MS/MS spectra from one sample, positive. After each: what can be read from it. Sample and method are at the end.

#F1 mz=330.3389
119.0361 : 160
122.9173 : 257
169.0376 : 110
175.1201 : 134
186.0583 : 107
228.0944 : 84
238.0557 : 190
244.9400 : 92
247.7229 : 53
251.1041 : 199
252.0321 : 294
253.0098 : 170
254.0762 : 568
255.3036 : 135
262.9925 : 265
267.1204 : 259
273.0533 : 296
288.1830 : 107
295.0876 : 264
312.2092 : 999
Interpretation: Ion formula probably C20H44NO2+. A better scan would help confirm this. Much of the strong signal is not assigned to this ion. Eluted at 0.0 min.

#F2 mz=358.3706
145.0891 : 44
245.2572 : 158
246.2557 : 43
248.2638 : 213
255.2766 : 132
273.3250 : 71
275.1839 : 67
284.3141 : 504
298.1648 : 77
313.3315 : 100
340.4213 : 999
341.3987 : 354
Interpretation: Ion formula probably C22H48NO2+. A better scan would help confirm this. Much of the strong signal is not assigned to this ion. Eluted at 0.1 min.

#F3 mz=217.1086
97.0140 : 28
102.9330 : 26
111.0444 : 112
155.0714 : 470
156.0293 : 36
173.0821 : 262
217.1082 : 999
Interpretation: Candidate ion formulas, none certain: C10H17O5+ (83% of fragment height). The first would be C10H16O5 as [M+H]+. Assuming C10H17O5+: main product ions: 173.0821 C8H13O4+, 155.0714 C8H11O3+, 111.0444 C6H7O2+, 97.0140 CH5O5+. Eluted at 0.2 min.

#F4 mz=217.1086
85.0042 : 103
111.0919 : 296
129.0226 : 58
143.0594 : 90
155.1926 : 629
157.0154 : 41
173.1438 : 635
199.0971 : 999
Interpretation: Losses from the precursor: H2O to 199.0971. Low-mass fragments fit 111.0919 C6H11N2+. Eluted at 0.2 min.

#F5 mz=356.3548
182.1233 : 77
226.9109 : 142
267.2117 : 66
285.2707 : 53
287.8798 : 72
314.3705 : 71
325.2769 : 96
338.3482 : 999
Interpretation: Ion formula probably C22H46NO2+. A better scan would help confirm this. Eluted at 0.2 min.

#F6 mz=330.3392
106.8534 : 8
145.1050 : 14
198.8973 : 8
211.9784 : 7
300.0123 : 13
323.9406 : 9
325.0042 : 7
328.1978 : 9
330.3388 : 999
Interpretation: Composition C20H44NO2+; not identified further. A better scan would help confirm this. Eluted at 0.2 min.

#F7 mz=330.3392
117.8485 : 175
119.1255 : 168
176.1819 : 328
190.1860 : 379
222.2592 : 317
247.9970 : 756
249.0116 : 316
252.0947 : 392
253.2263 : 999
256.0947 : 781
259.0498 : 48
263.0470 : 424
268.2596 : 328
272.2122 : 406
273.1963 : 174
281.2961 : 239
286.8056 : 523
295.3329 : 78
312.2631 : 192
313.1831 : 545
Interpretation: Ion formula probably C20H44NO2+. A better scan would help confirm this. Much of the strong signal is not assigned to this ion. Eluted at 0.2 min.

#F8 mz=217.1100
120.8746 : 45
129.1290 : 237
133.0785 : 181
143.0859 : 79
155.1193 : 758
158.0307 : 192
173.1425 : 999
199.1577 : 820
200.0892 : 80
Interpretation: Low-mass fragments fit 155.1193 C8H15N2O+, 143.0859 C11H11+. Eluted at 0.3 min.

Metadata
Organism or sample type: Homo sapiens
Acquired on: LTQ Orbitrap Velos
Sample: material: cells; time: 48 h; strain: HEK293T; treatment: viral protein M plasmid
Study: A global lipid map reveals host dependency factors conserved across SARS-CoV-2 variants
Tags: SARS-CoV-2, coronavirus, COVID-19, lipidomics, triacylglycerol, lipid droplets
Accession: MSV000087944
